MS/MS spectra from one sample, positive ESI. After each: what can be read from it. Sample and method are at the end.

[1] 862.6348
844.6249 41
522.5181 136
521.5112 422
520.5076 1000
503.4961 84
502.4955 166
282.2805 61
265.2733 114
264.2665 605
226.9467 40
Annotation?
A weak lead: Hex2Cer 34:1;O2, C46H87NO13, [M+H]+. A better scan would help confirm this. Retention time: 42.8 min.
Fragment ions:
264.2665 C18H34N+
282.2805 C18H36NO+
502.4955 C34H64NO+
520.5076 C34H66NO2+
522.5181 C34H68NO2+

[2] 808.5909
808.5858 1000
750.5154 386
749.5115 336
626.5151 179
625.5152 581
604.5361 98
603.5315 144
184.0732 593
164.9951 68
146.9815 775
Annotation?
Tentative composition C46H83NO8P+. A better scan would help confirm this. Retention time: 42.9 min.
Fragment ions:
164.9951 C4H6O5P+
749.5115 C43H74O8P+ (loss of C3H9N)
808.5858 C46H83NO8P+ precursor

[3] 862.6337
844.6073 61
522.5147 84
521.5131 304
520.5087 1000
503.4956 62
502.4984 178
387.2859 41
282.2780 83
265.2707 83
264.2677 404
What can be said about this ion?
A weak lead: Hex2Cer 34:1;O2, C46H87NO13, [M+H]+. A better scan would help confirm this. Retention time: 42.9 min.
Fragment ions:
264.2677 C18H34N+
282.2780 C18H36NO+
387.2859 C25H39O3+
502.4984 C34H64NO+
520.5087 C34H66NO2+
844.6073 C46H86NO12+ (loss of H2O)

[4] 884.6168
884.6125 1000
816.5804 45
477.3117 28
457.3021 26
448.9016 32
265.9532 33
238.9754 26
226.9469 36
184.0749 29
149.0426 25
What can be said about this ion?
Tentative composition C52H87NO8P+. Retention time: 42.9 min.

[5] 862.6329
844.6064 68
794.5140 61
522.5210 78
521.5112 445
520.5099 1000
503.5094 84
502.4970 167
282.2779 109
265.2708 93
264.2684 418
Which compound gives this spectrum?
A weak lead: Hex2Cer 34:1;O2, C46H87NO13, [M+H]+. A better scan would help confirm this. Retention time: 42.9 min.
Fragment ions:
264.2684 C18H34N+
282.2779 C18H36NO+
502.4970 C34H64NO+
520.5099 C34H66NO2+
522.5210 C34H68NO2+
844.6064 C46H86NO12+ (loss of H2O)

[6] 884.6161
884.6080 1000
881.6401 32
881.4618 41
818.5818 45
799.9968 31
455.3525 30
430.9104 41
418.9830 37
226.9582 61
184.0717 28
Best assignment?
A weak lead: PC 44:9, C52H86NO8P, [M+H]+. Retention time: 42.9 min.

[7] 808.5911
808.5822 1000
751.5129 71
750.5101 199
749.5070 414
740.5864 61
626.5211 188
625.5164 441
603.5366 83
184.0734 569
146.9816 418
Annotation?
A weak lead: PC 38:5, C46H82NO8P, [M+H]+. Retention time: 43.0 min.
Fragment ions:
603.5366 C39H71O4+
749.5070 C43H74O8P+ (loss of C3H9N)
808.5822 C46H83NO8P+ precursor

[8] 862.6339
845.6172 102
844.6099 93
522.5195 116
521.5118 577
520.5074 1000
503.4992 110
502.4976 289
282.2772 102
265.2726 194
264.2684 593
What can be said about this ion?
Tentative composition C46H88NO13+. A better scan would help confirm this. Retention time: 43.0 min.
Fragment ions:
264.2684 C18H34N+
282.2772 C18H36NO+
502.4976 C34H64NO+
520.5074 C34H66NO2+
522.5195 C34H68NO2+
844.6099 C46H86NO12+ (loss of H2O)

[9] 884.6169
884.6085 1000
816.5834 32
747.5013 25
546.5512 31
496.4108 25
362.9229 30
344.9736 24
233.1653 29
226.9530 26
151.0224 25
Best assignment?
A weak lead: PC 44:8;O, C52H88NO9P, [M+H-H2O]+. Retention time: 43.0 min.

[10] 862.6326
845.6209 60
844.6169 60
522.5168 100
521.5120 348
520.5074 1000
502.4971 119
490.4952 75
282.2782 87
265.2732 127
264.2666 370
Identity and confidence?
C46H88NO13+; most likely C46H87NO13 as [M+H]+. No structure assigned. A better scan would help confirm this. Retention time: 43.0 min.
Fragment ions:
264.2666 C18H34N+
282.2782 C18H36NO+
490.4952 C33H64NO+
502.4971 C34H64NO+
520.5074 C34H66NO2+
844.6169 C46H86NO12+ (loss of H2O)

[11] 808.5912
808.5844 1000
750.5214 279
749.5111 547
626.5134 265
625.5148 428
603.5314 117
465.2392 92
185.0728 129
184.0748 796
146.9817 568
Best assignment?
Likely the lipid PC 38:5 (C46H82NO8P, [M+H]+). Retention time: 43.0 min.
Fragment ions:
465.2392 C25H38O6P+
749.5111 C43H74O8P+ (loss of C3H9N)
808.5844 C46H83NO8P+ precursor

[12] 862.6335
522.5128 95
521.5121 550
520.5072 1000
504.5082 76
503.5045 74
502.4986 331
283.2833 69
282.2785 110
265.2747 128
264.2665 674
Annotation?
Tentative composition C46H88NO13+. A better scan would help confirm this. Retention time: 43.0 min.
Fragment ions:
264.2665 C18H34N+
282.2785 C18H36NO+
502.4986 C34H64NO+
504.5082 C34H66NO+
520.5072 C34H66NO2+

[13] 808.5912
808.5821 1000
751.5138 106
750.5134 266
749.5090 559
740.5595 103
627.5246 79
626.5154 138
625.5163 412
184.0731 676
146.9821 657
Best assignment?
A weak lead: PC 38:5, C46H82NO8P, [M+H]+. Retention time: 43.0 min.
Fragment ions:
146.9821 C4H4O4P+
740.5595 C42H79NO7P+ (loss of C4H4O)
749.5090 C43H74O8P+ (loss of C3H9N)
808.5821 C46H83NO8P+ precursor

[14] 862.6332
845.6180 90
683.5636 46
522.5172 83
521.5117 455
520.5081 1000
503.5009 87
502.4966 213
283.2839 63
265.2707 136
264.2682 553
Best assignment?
C46H88NO13+; most likely C46H87NO13 as [M+H]+. No structure assigned. A better scan would help confirm this. Retention time: 43.0 min.
Fragment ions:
264.2682 C18H34N+
502.4966 C34H64NO+
520.5081 C34H66NO2+
683.5636 C44H75O5+

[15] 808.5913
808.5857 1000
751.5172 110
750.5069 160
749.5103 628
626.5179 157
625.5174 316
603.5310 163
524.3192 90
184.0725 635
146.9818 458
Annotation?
A weak lead: PC 38:5, C46H82NO8P, [M+H]+. A better scan would help confirm this. Retention time: 43.0 min.
Fragment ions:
146.9818 C4H4O4P+
184.0725 C5H15NO4P+
749.5103 C43H74O8P+ (loss of C3H9N)
750.5069 C42H73NO8P+ (loss of C4H10)
808.5857 C46H83NO8P+ precursor

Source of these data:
Source: Homo sapiens
Acquired on: maXis
Clinical group: cystic fibrosis
Method: maXis instrument, HPLC
Material: sputum
Dataset: CF sputum HPLC CF v non-CF maxis
